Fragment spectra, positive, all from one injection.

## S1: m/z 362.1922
picco 362.1906: 226 C15H28N3O7+ (precursor)
picco 243.1336: 108 C11H19N2O4+
picco 231.0975: 1000 C9H15N2O5+
picco 231.0745: 64
picco 203.1026: 625 C8H15N2O4+
picco 197.1282: 96 C10H17N2O2+
picco 185.0922: 103 C8H13N2O3+
picco 168.0654: 143 C8H10NO3+
picco 140.0705: 289 C7H10NO2+
picco 132.1017: 76 C6H14NO2+
picco 116.0705: 138 C5H10NO2+
picco 102.0550: 164 C4H8NO2+
picco 101.0707: 96 C4H9N2O+
picco 86.0965: 221 C5H12N+
picco 84.0446: 156 C4H6NO+
picco 74.0605: 288 C3H8NO+
picco 72.0813: 73 C4H10N+
picco 56.0501: 68 C3H6N+
Interpretation: Tentatively Thr-Glu-Ile, CCC(C)C(NC(=O)C(CCC(=O)O)NC(=O)C(N)C(C)O)C(=O)O or a related isomer (C15H27N3O7, [M+H]+). Observed at 4.6 min. CE 30.
Chance of each structure for C15H27N3O7 [M+H]+: 25% Thr-Glu-Leu, CC(C)CC(NC(=O)C(CCC(=O)O)NC(=O)C(N)C(C)O)C(=O)O | 9% Thr-Glu-Ile, CCC(C)C(NC(=O)C(CCC(=O)O)NC(=O)C(N)C(C)O)C(=O)O | 66% none of these

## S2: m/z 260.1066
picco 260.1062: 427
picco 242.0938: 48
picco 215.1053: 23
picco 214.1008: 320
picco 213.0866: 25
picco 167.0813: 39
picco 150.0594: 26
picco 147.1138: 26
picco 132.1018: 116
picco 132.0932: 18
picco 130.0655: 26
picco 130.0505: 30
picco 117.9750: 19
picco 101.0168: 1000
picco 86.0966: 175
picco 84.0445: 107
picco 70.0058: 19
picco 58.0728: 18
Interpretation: Mass differences fit CH2O2 to 214.1008. Formula candidates: C10H18N3O3S+ 0.89. If right, neutral C10H17N3O3S, [M+H]+. Under C10H18N3O3S+: assigned ions: 214.1008 C9H16N3OS+, 132.1018 C6H14NO2+, 101.0168 C3H5N2S+, 86.0966 C5H12N+, 84.0445 C4H6NO+. Observed at 4.6 min. CE 30.

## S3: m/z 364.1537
picco 364.1519: 29 C14H26N3O6S+ (precursor)
picco 354.0172: 20
picco 215.1029: 456 C9H15N2O4+
picco 188.1105: 37
picco 187.1077: 1000 C8H15N2O3+
picco 169.0970: 48 C8H13N2O2+
picco 150.0583: 320 C5H12NO2S+
picco 142.0864: 157 C7H12NO2+
picco 133.0316: 69 C5H9O2S+
picco 127.0866: 104 C6H11N2O+
picco 104.0530: 102 C4H10NS+
picco 88.0396: 54 C3H6NO2+
picco 86.0965: 20
picco 84.0809: 18
picco 72.0812: 381 C4H10N+
picco 70.0657: 58 C4H8N+
picco 56.0502: 32
picco 55.0550: 19
Interpretation: Tentatively Asp-Val-Met, CSCCC(NC(=O)C(NC(=O)C(N)CC(=O)O)C(C)C)C(=O)O or a related isomer (C14H25N3O6S, [M+H]+). Likely class: Polypeptides. Observed at 4.7 min. CE 30.
Chance of each structure for C14H25N3O6S [M+H]+: 65% Asp-Val-Met, CSCCC(NC(=O)C(NC(=O)C(N)CC(=O)O)C(C)C)C(=O)O | 35% none of these

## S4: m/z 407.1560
picco 389.1442: 136 C18H21N4O6+ loss of H2O
picco 303.1164: 89
picco 302.1134: 1000 C15H16N3O4+
picco 284.1027: 318 C15H14N3O3+
picco 274.1189: 927 C14H16N3O3+
picco 256.1074: 114 C14H14N3O2+
picco 239.0814: 98 C14H11N2O2+
picco 187.0865: 424 C11H11N2O+
picco 170.0595: 73 C11H8NO+
picco 169.0758: 155 C11H9N2+
picco 159.0914: 310 C10H11N2+
picco 158.0841: 288 C10H10N2+•
picco 143.0450: 615 C5H7N2O3+
picco 132.0807: 470 C9H10N+
picco 130.0649: 288 C9H8N+
picco 97.0394: 98 C4H5N2O+
picco 88.0394: 93 C3H6NO2+
picco 70.0656: 87 C4H8N+
Interpretation: [M+H]+ of C18H22N4O7; probably NC(CC(=O)O)C(=O)NC(Cc1c[nH]c2ccccc12)C(=O)NC(CO)C(=O)O or a near isomer. Observed at 4.7 min. CE 30.
Chance of each structure for C18H22N4O7 [M+H]+: 71% NC(CC(=O)O)C(=O)NC(Cc1c[nH]c2ccccc12)C(=O)NC(CO)C(=O)O | 29% none of these

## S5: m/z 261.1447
picco 261.1449: 16 C11H21N2O5+ (precursor)
picco 245.0920: 1000
picco 244.1182: 10
picco 203.0814: 142
picco 188.0707: 38
picco 170.0599: 274
picco 159.0917: 765 C10H11N2+
picco 157.0761: 19
picco 144.0808: 637 C10H10N+
picco 142.0654: 18
picco 132.1016: 58 C6H14NO2+
picco 132.0807: 265 C9H10N+
picco 131.0449: 13
picco 130.0650: 133 C9H8N+
picco 86.0965: 76 C5H12N+
picco 85.0398: 14
picco 84.0445: 28
picco 74.0241: 58 C2H4NO2+
Interpretation: Likely formula C11H20N2O5 ([M+H]+, ion C11H21N2O5+). Observed at 4.8 min. CE 30.
Chance of each structure for C11H20N2O5 [M+H]+: 10% gamma-Glutamylleucine, CC(C)CC(NC(=O)CCC(N)C(=O)O)C(=O)O | 8% gamma-Glu-Ile, CCC(C)C(NC(=O)CCC(N)C(=O)O)C(=O)O | 82% none of these

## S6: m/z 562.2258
picco 562.2247: 207 C24H32N7O9+ (precursor)
picco 544.2132: 38
picco 416.1561: 236 C19H22N5O6+
picco 388.1607: 140
picco 333.1562: 69 C16H21N4O4+
picco 244.1082: 50 C13H14N3O2+
picco 230.0765: 66 C8H12N3O5+
picco 216.1133: 49 C12H14N3O+
picco 187.0861: 91 C11H11N2O+
picco 173.0557: 99 C6H9N2O4+
picco 170.0598: 67 C11H8NO+
picco 160.0947: 38
picco 159.0917: 1000 C10H11N2+
picco 147.0763: 309 C5H11N2O3+
picco 132.0808: 82 C9H10N+
picco 130.0647: 81 C9H8N+
picco 130.0499: 177 C5H8NO3+
picco 84.0447: 69 C4H6NO+
Interpretation: Best ion formula, uncertain: C24H32N7O9+. Likely class: Polypeptides. Observed at 4.8 min. CE 30.

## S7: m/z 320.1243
picco 320.1229: 442 C15H18N3O5+ (precursor)
picco 302.1132: 225 C15H16N3O4+ loss of H2O
picco 285.0866: 104 C15H13N2O4+ loss of H2O + NH3
picco 274.1185: 171 C14H16N3O3+ loss of CH2O2
picco 260.1038: 48 C13H14N3O3+ loss of C2H4O2
picco 243.0757: 55 C13H11N2O3+ loss of C2H7NO2
picco 205.0970: 272 C11H13N2O2+
picco 188.0706: 1000 C11H10NO2+
picco 170.0605: 48 C11H8NO+
picco 159.0921: 74 C10H11N2+
picco 146.0602: 333 C9H8NO+
picco 143.0451: 226 C5H7N2O3+
picco 132.0807: 147 C9H10N+
picco 130.0654: 298 C9H8N+
picco 88.0394: 128 C3H6NO2+
picco 86.0965: 112 C5H12N+
picco 72.0813: 59 C4H10N+
picco 70.0656: 77 C4H8N+
Interpretation: Tentatively aspartyltryptophan, NC(CC(=O)O)C(=O)NC(Cc1c[nH]c2ccccc12)C(=O)O or a related isomer (C15H17N3O5, [M+H]+). Observed at 4.9 min. CE 30.
Chance of each structure for C15H17N3O5 [M+H]+: 42% aspartyltryptophan, NC(CC(=O)O)C(=O)NC(Cc1c[nH]c2ccccc12)C(=O)O | 3% NC(CC(=O)NC(Cc1c[nH]c2ccccc12)C(=O)O)C(=O)O | 55% none of these

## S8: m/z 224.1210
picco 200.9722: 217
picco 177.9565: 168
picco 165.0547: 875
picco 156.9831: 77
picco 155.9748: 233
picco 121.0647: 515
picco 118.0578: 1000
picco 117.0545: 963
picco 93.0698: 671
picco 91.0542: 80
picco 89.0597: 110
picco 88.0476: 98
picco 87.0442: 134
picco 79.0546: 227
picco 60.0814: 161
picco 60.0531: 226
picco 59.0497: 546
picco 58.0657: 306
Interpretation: The ion is C9H19O6+. What was isolated is the M+1 isotope of that ion. The spectrum may be mixed. Observed at 5.1 min. CE 30.

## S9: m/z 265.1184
picco 219.1492: 22
picco 147.0764: 37
picco 136.0755: 48 C8H10NO+ from *NC(=O)Cc1ccccc1
picco 130.0498: 292 C5H8NO3+ from *C(CCC(N)=O)C(=O)O
picco 129.0657: 46 C5H9N2O2+
picco 121.0843: 35
picco 120.0807: 1000 C8H10N+
picco 118.0863: 24
picco 103.0542: 10
picco 101.0710: 11
picco 91.0541: 47 C7H7+ benzyl/tropylium
picco 84.0446: 69 C4H6NO+
picco 83.0606: 13
picco 72.0812: 37
Interpretation: [M+H]+ of C13H16N2O4, probably Phenylacetylglutamine, NC(=O)CCC(NC(=O)Cc1ccccc1)C(=O)O. The spectrum may be mixed. Observed at 5.1 min. CE 30.
Chance of each structure for C13H16N2O4 [M+H]+: 82% Phenylacetylglutamine, NC(=O)CCC(NC(=O)Cc1ccccc1)C(=O)O | 18% none of these

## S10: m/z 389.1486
picco 372.1217: 343 C15H22N3O6S+ loss of NH3
picco 371.1369: 180 C15H23N4O5S+ loss of H2O
picco 274.0856: 81 C10H16N3O4S+
picco 257.0574: 46
picco 256.0751: 150 C10H14N3O3S+
picco 196.0603: 446 C9H10NO4+
picco 189.1228: 46 C8H17N2O3+
picco 185.0919: 191 C8H13N2O3+
picco 160.0426: 43 C6H10NO2S+
picco 159.0585: 176 C6H11N2OS+
picco 116.0705: 1000 C5H10NO2+
picco 104.0527: 207 C4H10NS+
picco 87.0553: 398 C3H7N2O+
picco 86.0966: 77 C5H12N+
picco 84.0809: 43 C5H10N+
picco 72.0810: 42 C4H10N+
picco 70.0656: 286 C4H8N+
picco 70.0293: 44 C3H4NO+
Interpretation: Best ion formula, uncertain: C15H25N4O6S+. Observed at 5.2 min. CE 30.

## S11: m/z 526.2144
picco 526.2134: 626 C22H32N5O10+ (precursor)
picco 508.2026: 537 C22H30N5O9+ loss of H2O
picco 361.1362: 694 C13H21N4O8+
picco 343.1239: 175 C13H19N4O7+
picco 281.1130: 458 C13H17N2O5+
picco 246.1085: 305 C9H16N3O5+
picco 235.1073: 172 C12H15N2O3+
picco 228.0981: 199 C9H14N3O4+
picco 217.0818: 347 C8H13N2O5+
picco 200.1028: 245 C8H14N3O3+
picco 199.0713: 271 C8H11N2O4+
picco 166.0863: 504 C9H12NO2+
picco 145.0608: 662 C5H9N2O3+
picco 120.0807: 414 C8H10N+
picco 117.0657: 237 C4H9N2O2+
picco 84.0445: 305 C4H6NO+
picco 74.0605: 1000 C3H8NO+
picco 60.0450: 411 C2H6NO+
Interpretation: Best ion formula, uncertain: C22H32N5O10+. Observed at 5.2 min. CE 30.
Chance of each structure for C22H31N5O10 [M+H]+: 12% CC(O)C(NC(=O)CNC(=O)C(CO)NC(=O)C(CC(=O)O)NC(=O)C(N)Cc1ccccc1)C(=O)O | 5% NC(CO)C(=O)NCC(=O)NC(CCC(=O)O)C(=O)NC(CO)C(=O)NC(Cc1ccccc1)C(=O)O (in silico) | 4% NC(CCC(=O)O)C(=O)NC(CO)C(=O)NC(Cc1ccccc1)C(=O)NC(CO)C(=O)NCC(=O)O | 3% NC(CO)C(=O)NC(CCC(=O)O)C(=O)NC(CO)C(=O)NCC(=O)NC(Cc1ccccc1)C(=O)O (in silico) | 76% none of these

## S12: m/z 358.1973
picco 358.2007: 103 C16H28N3O6+ (precursor)
picco 341.1810: 476
picco 323.1696: 98
picco 243.1337: 170 C11H19N2O4+
picco 215.1392: 251 C10H19N2O3+
picco 197.1285: 129 C10H17N2O2+
picco 191.0917: 71 C8H15O5+
picco 147.0655: 110 C6H11O4+
picco 133.0859: 261 C6H13O3+
picco 131.0702: 70 C6H11O3+
picco 116.0706: 1000 C5H10NO2+
picco 103.0390: 831 C4H7O3+
picco 102.0549: 98 C4H8NO2+
picco 89.0598: 431 C4H9O2+
picco 87.0441: 206 C4H7O2+
picco 86.0966: 262 C5H12N+
picco 84.0446: 88 C4H6NO+
picco 70.0656: 345 C4H8N+
Interpretation: Likely formula C16H27N3O6 ([M+H]+, ion C16H28N3O6+). The spectrum may be mixed. Observed at 5.2 min. CE 30.

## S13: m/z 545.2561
picco 545.2550: 344 C22H37N6O10+ (precursor)
picco 527.2436: 51 C22H35N6O9+ loss of H2O
picco 343.1984: 59 C15H27N4O5+
picco 317.1092: 48 C11H17N4O7+
picco 286.1756: 83 C13H24N3O4+
picco 242.0772: 46 C9H12N3O5+
picco 230.1584: 43
picco 229.1547: 1000 C11H21N2O3+
picco 185.0559: 97 C7H9N2O4+
picco 183.1492: 50 C10H19N2O+
picco 175.0719: 28
picco 155.0815: 91 C7H11N2O2+
picco 127.0867: 115 C6H11N2O+
picco 116.0707: 25
picco 88.0393: 48 C3H6NO2+
picco 86.0966: 27
picco 71.0688: 25
picco 70.0656: 826 C4H8N+
Interpretation: Best ion formula, uncertain: C22H37N6O10+. Observed at 5.2 min. CE 30.

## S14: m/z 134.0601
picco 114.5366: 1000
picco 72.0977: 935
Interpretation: The ion is C8H8NO+. Possibly formed in the source. Much of the strong signal is not assigned to this ion. Observed at 5.3 min. CE 30.

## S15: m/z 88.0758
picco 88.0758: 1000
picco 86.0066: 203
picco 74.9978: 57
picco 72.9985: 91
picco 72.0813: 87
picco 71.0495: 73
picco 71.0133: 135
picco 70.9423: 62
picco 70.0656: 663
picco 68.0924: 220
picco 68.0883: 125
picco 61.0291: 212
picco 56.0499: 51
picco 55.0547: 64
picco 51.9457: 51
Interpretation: The ion is C4H10NO+. Possibly formed in the source. Observed at 5.3 min. CE 30.

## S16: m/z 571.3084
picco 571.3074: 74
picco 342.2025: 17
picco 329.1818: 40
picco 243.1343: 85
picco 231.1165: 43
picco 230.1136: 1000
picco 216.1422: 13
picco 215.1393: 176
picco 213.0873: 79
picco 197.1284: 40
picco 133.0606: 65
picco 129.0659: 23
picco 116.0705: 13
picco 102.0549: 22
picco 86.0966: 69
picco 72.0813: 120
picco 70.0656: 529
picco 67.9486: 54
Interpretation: By mass alone: 86.0966 C5H12N+, 72.0813 C4H10N+, 70.0656 C4H8N+. Commonly read as 70.0656 (proline immonium), though other structures fit. Observed at 5.3 min. CE 30.

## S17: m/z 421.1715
picco 403.1613: 332 C19H23N4O6+ loss of H2O
picco 302.1138: 943 C15H16N3O4+
picco 286.1023: 132 C11H16N3O6+
picco 284.1029: 232 C15H14N3O3+
picco 275.1218: 94
picco 274.1196: 1000
picco 187.0868: 388 C11H11N2O+
picco 171.0764: 117 C7H11N2O3+
picco 169.0760: 180 C11H9N2+
picco 160.0952: 103
picco 159.0916: 460 C10H11N2+
picco 158.0843: 211 C10H10N2+•
picco 143.0451: 646 C5H7N2O3+
picco 132.0809: 537 C9H10N+
picco 130.0651: 356 C9H8N+
picco 97.0396: 116 C4H5N2O+
picco 88.0393: 131 C3H6NO2+
picco 70.0655: 122 C4H8N+
Interpretation: [M+H]+ of C19H24N4O7; probably CC(O)C(NC(=O)C(Cc1c[nH]c2ccccc12)NC(=O)C(N)CC(=O)O)C(=O)O or a near isomer. Likely class: Polypeptides. Observed at 5.3 min. CE 30.
Chance of each structure for C19H24N4O7 [M+H]+: 73% CC(O)C(NC(=O)C(Cc1c[nH]c2ccccc12)NC(=O)C(N)CC(=O)O)C(=O)O | 27% none of these

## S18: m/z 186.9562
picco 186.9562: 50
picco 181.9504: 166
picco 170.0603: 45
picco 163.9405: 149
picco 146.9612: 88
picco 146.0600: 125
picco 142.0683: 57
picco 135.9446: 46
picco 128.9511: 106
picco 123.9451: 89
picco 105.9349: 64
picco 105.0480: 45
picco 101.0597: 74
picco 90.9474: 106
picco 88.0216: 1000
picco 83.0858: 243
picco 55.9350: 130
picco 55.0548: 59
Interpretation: Likely inorganic or metal-containing ion. The spectrum may be mixed. Observed at 5.3 min. CE 30.

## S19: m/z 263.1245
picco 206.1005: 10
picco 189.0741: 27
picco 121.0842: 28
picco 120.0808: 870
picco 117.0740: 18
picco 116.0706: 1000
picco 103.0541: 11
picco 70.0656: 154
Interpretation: By mass alone: 116.0706 C5H10NO2+, 70.0656 C4H8N+. Commonly read as 70.0656 (proline immonium), though other structures fit. The spectrum may be mixed. Observed at 5.4 min. CE 30.

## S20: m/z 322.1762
picco 322.1765: 208 C16H24N3O4+ (precursor)
picco 304.1661: 26
picco 185.0918: 321 C8H13N2O3+
picco 182.1004: 38
picco 181.0970: 1000 C9H13N2O2+
picco 168.0654: 211 C8H10NO3+
picco 163.0864: 117 C9H11N2O+
picco 147.0647: 37
picco 138.0912: 337 C8H12NO+
picco 133.0856: 30
picco 124.0756: 42 C7H10NO+
picco 108.0442: 83 C6H6NO+
picco 103.0388: 169 C4H7O3+
picco 89.0598: 59
picco 87.0440: 54 C4H7O2+
picco 70.0655: 25
picco 60.0562: 28
picco 60.0449: 40
Interpretation: Best ion formula, uncertain: C16H24N3O4+. A better scan would help confirm this. Observed at 5.4 min. CE 30.

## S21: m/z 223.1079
picco 223.1078: 1000 C11H15N2O3+ (precursor)
picco 200.9718: 104
picco 178.0861: 72 C10H12NO2+ loss of CH3NO
picco 177.1022: 899 C10H13N2O+ loss of CH2O2
picco 165.0548: 188 C9H9O3+ loss of C2H6N2
picco 160.0757: 485 C10H10NO+ loss of CH5NO2
picco 155.9750: 82
picco 149.0233: 176 C8H5O3+ loss of C3H10N2
picco 146.0599: 98 C9H8NO+ loss of C2H7NO2
picco 145.0760: 217 C9H9N2+ loss of C2H6O3
picco 131.0487: 71 C9H7O+ loss of C2H8N2O2
picco 121.0648: 85 C8H9O+
picco 120.0807: 734 C8H10N+
picco 107.0701: 112 C4H11O3+
picco 93.0699: 161 C7H9+
picco 89.0598: 807
picco 73.0289: 83 C3H5O2+
picco 59.0498: 755 C3H7O+
Interpretation: Likely formula C11H14N2O3 ([M+H]+, ion C11H15N2O3+). Likely class: Carboxylic acids and derivatives. The spectrum may be mixed. Observed at 5.5 min. CE 30.

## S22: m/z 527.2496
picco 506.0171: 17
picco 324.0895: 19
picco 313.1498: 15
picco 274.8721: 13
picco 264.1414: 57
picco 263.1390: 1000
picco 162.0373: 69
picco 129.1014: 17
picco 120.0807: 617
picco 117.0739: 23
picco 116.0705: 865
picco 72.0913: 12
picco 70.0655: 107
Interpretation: By mass alone: 120.0807 C8H10N+, 116.0705 C5H10NO2+, 70.0655 C4H8N+. Commonly read as 120.0807 (phenylalanine immonium), though other structures fit. Observed at 5.5 min. CE 30.

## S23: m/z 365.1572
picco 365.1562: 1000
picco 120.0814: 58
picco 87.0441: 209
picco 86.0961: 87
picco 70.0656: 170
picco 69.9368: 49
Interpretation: By mass alone: 120.0814 C8H10N+, 87.0441 C4H7O2+, 86.0961 C5H12N+, 70.0656 C4H8N+. Commonly read as 120.0814 (phenylalanine immonium), 86.0961 (leucine or isoleucine immonium), 70.0656 (proline immonium), though other structures fit. Observed at 5.5 min. CE 30.

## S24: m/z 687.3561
picco 687.3556: 447 C30H51N6O12+ (precursor)
picco 471.2443: 403
picco 368.1810: 80 C17H26N3O6+
picco 346.1618: 158 C14H24N3O7+
picco 342.2025: 94 C16H28N3O5+
picco 324.1929: 93
picco 243.1339: 385 C11H19N2O4+
picco 229.1186: 112
picco 217.1185: 1000 C9H17N2O4+
picco 215.1393: 518 C10H19N2O3+
picco 209.0920: 109 C10H13N2O3+
picco 197.1288: 106 C10H17N2O2+
picco 181.0969: 73 C9H13N2O2+
picco 120.0654: 238 C4H10NO3+
picco 102.0552: 199 C4H8NO2+
picco 86.0965: 180 C5H12N+
picco 72.0813: 705 C4H10N+
picco 70.0657: 733 C4H8N+
Interpretation: Best ion formula, uncertain: C30H51N6O12+. Observed at 5.5 min. CE 30.

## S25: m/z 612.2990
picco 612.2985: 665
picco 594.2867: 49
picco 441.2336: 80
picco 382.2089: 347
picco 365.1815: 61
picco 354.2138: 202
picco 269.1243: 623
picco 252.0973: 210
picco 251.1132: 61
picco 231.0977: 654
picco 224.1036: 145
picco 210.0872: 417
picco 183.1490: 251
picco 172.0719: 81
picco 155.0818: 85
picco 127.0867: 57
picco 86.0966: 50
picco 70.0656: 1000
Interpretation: By mass alone: 155.0818 C7H11N2O2+, 127.0867 C6H11N2O+, 86.0966 C5H12N+, 70.0656 C4H8N+. Commonly read as 70.0656 (proline immonium), though other structures fit. Formula candidates: C26H42N7O10+ 0.13. Observed at 5.5 min. CE 30.

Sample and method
Instrument: Thermo Scientific Q Exactive Plus
Repository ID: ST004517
